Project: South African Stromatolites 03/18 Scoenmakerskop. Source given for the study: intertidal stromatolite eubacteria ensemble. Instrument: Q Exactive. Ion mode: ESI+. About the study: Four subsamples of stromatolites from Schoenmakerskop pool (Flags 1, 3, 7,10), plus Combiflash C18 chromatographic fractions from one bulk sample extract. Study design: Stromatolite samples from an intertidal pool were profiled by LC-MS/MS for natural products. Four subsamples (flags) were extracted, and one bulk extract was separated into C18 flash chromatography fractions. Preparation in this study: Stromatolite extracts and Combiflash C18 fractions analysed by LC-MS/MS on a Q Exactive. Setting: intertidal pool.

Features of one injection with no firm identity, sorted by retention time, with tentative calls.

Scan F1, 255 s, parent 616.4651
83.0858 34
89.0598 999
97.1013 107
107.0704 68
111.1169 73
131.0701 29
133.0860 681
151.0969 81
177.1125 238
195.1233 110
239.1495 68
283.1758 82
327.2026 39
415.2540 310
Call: Tentatively CCCCCCCCCCOCCOCCOCCOCCOCCOCCOCCOCCOCCOCCO or a related isomer (C30H62O11, [M+NH4]+). Likely class: Organooxygen compounds.
Chance of each structure for C30H62O11 [M+NH4]+: CCCCCCCCCCOCCOCCOCCOCCOCCOCCOCCOCCOCCOCCO, p=34%; not listed, p=66%

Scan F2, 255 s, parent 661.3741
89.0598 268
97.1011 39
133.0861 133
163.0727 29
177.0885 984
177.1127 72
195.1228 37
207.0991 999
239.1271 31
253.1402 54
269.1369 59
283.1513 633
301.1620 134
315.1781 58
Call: Small ions: 133.0861 C6H13O3+, 89.0598 C4H9O2+. Commonly read as 89.0598 (polyethylene glycol unit), though other structures fit.

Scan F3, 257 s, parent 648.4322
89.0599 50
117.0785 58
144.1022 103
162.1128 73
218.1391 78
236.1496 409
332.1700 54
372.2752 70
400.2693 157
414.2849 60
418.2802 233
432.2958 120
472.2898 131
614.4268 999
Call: Small ions: 162.1128 C7H16NO3+, 144.1022 C7H14NO2+. Formula candidates: C33H62NO11+ (97% of fragment height).

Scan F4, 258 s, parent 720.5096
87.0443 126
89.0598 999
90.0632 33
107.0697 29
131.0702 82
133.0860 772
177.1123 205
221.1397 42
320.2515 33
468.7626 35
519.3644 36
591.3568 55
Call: Small ions: 133.0860 C6H13O3+, 89.0598 C4H9O2+, 87.0443 C4H7O2+. Commonly read as 133.0860 (polyethylene glycol unit), 89.0598 (polyethylene glycol unit), though other structures fit.

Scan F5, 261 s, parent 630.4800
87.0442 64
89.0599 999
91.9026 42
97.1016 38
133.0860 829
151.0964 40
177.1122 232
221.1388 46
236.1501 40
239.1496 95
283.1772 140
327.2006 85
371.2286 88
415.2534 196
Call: Likely formula C31H64O11 ([M+NH4]+, ion C31H68NO11+).
Chance of each structure for C31H64O11 [M+NH4]+: CCCCCCCCCCCOCCOCCOCCOCCOCCOCCOCCOCCOCCOCCO, p=35%; CCCCCC(CCCCC)OCCOCCOCCOCCOCCOCCOCCOCCOCCOCCO, p=7%; not listed, p=58%

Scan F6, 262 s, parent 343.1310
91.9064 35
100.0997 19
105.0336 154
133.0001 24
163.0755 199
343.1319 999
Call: Tentative composition C18H24KO4+. This ion alone may not settle the call.

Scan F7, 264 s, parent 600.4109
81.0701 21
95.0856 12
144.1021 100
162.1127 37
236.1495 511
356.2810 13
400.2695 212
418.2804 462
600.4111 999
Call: Small ions: 162.1127 C7H16NO3+, 144.1021 C7H14NO2+. Formula candidates: C32H58NO9+ (88% of fragment height).

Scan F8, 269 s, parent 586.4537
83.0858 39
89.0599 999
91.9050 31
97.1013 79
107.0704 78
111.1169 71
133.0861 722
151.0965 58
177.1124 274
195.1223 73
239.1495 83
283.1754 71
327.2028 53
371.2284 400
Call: Likely formula C29H60O10 ([M+NH4]+, ion C29H64NO10+).

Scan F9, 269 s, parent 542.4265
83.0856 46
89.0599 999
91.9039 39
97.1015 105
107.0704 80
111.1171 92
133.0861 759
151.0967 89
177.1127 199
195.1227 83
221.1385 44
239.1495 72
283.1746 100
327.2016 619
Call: Likely formula C27H56O9 ([M+NH4]+, ion C27H60NO9+).
Chance of each structure for C27H56O9 [M+NH4]+: CCCCCCCCCCCOCCOCCOCCOCCOCCOCCOCCOCCO, p=13%; not listed, p=87%

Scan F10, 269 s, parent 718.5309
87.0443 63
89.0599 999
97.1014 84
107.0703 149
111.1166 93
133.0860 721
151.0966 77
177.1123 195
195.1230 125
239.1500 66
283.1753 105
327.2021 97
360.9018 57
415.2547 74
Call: Likely formula C35H72O13 ([M+NH4]+, ion C35H76NO13+). Likely class: Organooxygen compounds.
Chance of each structure for C35H72O13 [M+NH4]+: CCCCCCCCCCCOCCOCCOCCOCCOCCOCCOCCOCCOCCOCCOCCOCCO, p=49%; not listed, p=51%

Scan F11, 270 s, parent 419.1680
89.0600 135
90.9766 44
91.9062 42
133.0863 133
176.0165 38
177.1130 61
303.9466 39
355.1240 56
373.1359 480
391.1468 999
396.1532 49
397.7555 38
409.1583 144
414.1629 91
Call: Small ions: 133.0863 C6H13O3+, 89.0600 C4H9O2+.

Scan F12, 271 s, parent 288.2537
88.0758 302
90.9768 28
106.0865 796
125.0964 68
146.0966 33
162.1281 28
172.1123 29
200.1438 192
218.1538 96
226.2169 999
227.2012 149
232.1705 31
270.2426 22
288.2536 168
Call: Tentatively Lauryl diethanolamide, CCCCCCCCCCCC(=O)N(CCO)CCO or a related isomer (C16H33NO3, [M+H]+). Likely class: Fatty Acyls.
Chance of each structure for C16H33NO3 [M+H]+: Lauryl diethanolamide, CCCCCCCCCCCC(=O)N(CCO)CCO, p=63%; not listed, p=37%

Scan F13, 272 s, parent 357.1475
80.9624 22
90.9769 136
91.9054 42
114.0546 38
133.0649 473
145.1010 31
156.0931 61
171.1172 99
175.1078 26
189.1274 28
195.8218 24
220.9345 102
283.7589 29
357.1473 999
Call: Small ions: 171.1172 C13H15+, 145.1010 C11H13+, 114.0546 C5H8NO2+. Formula candidates: C24H21O3+ (48% of fragment height).

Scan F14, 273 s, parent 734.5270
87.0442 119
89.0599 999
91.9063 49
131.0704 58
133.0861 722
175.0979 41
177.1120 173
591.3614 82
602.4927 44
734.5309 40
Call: Fragment formulas: 177.1120 C8H17O4+, 133.0861 C6H13O3+, 89.0599 C4H9O2+. Likely formula C35H72O14 ([M+NH4]+, ion C35H76NO14+).
Chance of each structure for C35H72O14 [M+NH4]+: CC(CO)OCC(C)OCC(C)OCC(C)OCC(C)OCC(C)OCC(C)OCC(C)OCC(C)OCCOCCOCCOCCO (in silico), p=14%; CCCCCCCCCOCCOCCOCCOCCOCCOCCOCCOCCOCCOCCOCCOCCOCCO, p=5%; not listed, p=81%

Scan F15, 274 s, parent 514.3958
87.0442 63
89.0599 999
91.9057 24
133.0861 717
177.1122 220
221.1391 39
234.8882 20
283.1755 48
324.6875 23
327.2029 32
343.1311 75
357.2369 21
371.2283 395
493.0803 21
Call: Fragments: 371.2283 C16H35O9+, 283.1755 C12H27O7+, 177.1122 C8H17O4+, 133.0861 C6H13O3+, 89.0599 C4H9O2+, 87.0442 C4H7O2+. [M+NH4]+ of C25H52O9; best candidate, uncertain: CCCCCCCCCOCCOCCOCCOCCOCCOCCOCCOCCO. Likely class: Organooxygen compounds.
Chance of each structure for C25H52O9 [M+NH4]+: CCCCCCCCCOCCOCCOCCOCCOCCOCCOCCOCCO, p=61%; not listed, p=39%
